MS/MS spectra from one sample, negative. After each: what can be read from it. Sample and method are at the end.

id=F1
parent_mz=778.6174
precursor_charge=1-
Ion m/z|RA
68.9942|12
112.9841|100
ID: Tentative composition C44H85NNaO8-. This ion alone may not settle the call. It comes off at 1374 s. CE 21.5.

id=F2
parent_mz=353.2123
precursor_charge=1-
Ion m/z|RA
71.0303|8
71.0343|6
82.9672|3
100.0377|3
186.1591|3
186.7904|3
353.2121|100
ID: Tentative composition C23H29O3-. This scan alone may not settle the call. It comes off at 1371 s. CE 21.5.

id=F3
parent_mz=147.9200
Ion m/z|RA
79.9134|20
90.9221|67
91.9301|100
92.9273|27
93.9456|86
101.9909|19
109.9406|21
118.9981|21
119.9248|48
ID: Likely inorganic or metal-containing ion. (p = 0.80). It comes off at 1374 s. CE 21.5.

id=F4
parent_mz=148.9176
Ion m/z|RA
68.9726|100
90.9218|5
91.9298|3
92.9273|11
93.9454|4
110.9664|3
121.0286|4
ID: Likely inorganic or metal-containing ion. (p = 0.80). It comes off at 1376 s. CE 21.5.

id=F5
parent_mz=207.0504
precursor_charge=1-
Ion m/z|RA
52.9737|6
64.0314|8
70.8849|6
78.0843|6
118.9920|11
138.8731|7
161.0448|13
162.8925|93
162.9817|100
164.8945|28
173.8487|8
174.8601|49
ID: Likely inorganic or metal-containing ion. (p = 0.80) The spectrum may be mixed. It comes off at 1370 s. CE 21.5.

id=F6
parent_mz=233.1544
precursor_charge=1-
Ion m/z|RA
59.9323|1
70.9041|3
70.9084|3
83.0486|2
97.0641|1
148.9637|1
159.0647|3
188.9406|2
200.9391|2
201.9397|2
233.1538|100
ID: Likely inorganic or metal-containing ion. This scan alone may not settle the call. (p = 0.78). It comes off at 1375 s. CE 21.5.

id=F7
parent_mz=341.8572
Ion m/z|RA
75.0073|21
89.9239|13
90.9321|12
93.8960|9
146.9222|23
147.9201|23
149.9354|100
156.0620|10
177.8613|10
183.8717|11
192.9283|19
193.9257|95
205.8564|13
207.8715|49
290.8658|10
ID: Likely inorganic or metal-containing ion. (p = 0.80). It comes off at 1369 s. CE 21.5.

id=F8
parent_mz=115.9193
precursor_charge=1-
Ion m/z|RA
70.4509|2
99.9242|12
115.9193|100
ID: Likely inorganic or metal-containing ion. This scan alone may not settle the call. (p = 0.78). It comes off at 1372 s. CE 21.5.

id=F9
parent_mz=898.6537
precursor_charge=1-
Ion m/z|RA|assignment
71.9582|2|
99.8535|5|
279.2012|3|
279.2328|80|C18H31O2-
279.2647|2|
297.0841|2|
367.3580|26|C24H47O2-
501.4281|2|
532.2166|2|
636.4243|5|C32H63NO9P-
852.6101|5|C48H87NO9P-
898.6528|100|C50H93NO10P- precursor
ID: Likely formula C50H94NO10P ([M-H]-, ion C50H93NO10P-). (p = 0.88). It comes off at 1371 s. CE 21.5.

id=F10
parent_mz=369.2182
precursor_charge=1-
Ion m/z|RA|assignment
51.9719|7|
86.0411|6|
131.0448|7|
161.0875|7|
233.1655|64|C14H21N2O-
295.1813|100|C19H23N2O-
303.7972|8|
ID: Tentative composition C22H29N2O3-. This scan alone may not settle the call. (p = 0.81). It comes off at 1373 s. CE 21.5.

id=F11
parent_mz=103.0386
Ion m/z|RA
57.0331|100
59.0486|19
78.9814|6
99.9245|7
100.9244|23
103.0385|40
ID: Mass differences fit CO2 to 59.0486, CH2O2 to 57.0331. It comes off at 1372 s. CE 21.5.

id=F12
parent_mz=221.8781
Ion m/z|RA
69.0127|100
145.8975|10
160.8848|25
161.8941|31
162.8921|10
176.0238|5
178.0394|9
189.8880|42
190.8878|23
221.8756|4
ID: Likely inorganic or metal-containing ion. (p = 0.80). It comes off at 1373 s. CE 21.5.

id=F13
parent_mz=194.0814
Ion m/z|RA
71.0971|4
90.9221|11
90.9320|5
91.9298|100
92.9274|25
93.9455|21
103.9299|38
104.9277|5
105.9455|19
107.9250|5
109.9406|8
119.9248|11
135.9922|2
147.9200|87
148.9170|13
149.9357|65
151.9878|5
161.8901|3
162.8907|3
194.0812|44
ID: Likely inorganic or metal-containing ion. (p = 0.80) The spectrum may be mixed. It comes off at 1372 s. CE 21.5.

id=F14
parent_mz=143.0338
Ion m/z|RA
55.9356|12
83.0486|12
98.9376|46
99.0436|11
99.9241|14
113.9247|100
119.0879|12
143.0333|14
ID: Likely inorganic or metal-containing ion. (p = 0.80) The spectrum may be mixed. It comes off at 1370 s. CE 21.5.

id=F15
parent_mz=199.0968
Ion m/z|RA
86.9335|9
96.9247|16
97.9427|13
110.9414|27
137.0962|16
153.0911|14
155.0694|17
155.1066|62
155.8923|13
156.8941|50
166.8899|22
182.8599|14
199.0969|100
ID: Mass differences fit CO2 to 155.1066. The spectrum may be mixed. It comes off at 1371 s. CE 21.5.

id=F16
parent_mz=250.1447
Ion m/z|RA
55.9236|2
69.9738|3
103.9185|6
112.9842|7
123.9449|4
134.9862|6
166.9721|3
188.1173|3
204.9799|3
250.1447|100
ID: Likely inorganic or metal-containing ion. (p = 0.80). It comes off at 1376 s. CE 21.5.

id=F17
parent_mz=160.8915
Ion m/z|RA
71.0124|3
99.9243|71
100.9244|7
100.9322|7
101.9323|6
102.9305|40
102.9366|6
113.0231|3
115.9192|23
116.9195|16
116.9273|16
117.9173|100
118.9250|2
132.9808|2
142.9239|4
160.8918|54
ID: Likely inorganic or metal-containing ion. (p = 0.80) The spectrum may be mixed. It comes off at 1371 s. CE 21.5.

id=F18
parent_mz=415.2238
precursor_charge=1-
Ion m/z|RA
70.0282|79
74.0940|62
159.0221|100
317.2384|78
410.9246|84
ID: Tentative composition C23H31N2O5-. It comes off at 1371 s. CE 21.5.

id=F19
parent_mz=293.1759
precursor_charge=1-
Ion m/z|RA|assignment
51.9272|2|
52.9490|2|
71.0121|9|
110.0129|2|
112.9840|3|
153.8332|3|
155.8855|3|
220.1460|6|
221.1542|63|C14H21O2-
236.1050|100|C13H16O4-•
236.1292|5|
237.1130|3|
237.7760|2|
249.1861|4|
257.3007|2|
260.8769|11|
275.9337|3|
293.1756|45|C17H25O4- precursor
ID: Tentative composition C17H25O4-. This spectrum alone may not be enough to confirm it. (p = 0.82). It comes off at 1370 s. CE 21.5.

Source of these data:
Organism or sample type: Solanum lycopersicum
Instrument: Thermo Q Exactive Plus Orbitrap
Sample: treatment: hypoxia (48 h waterlogging); method: C30 reversed phase, negative mode; extract: isopropanol/chloroform/methanol lipid extraction; material: roots; strain: Moneymaker; chromatography: Reversed phase; Thermo Accucore C30 (150 x 2.1mm,2.6um)
Title: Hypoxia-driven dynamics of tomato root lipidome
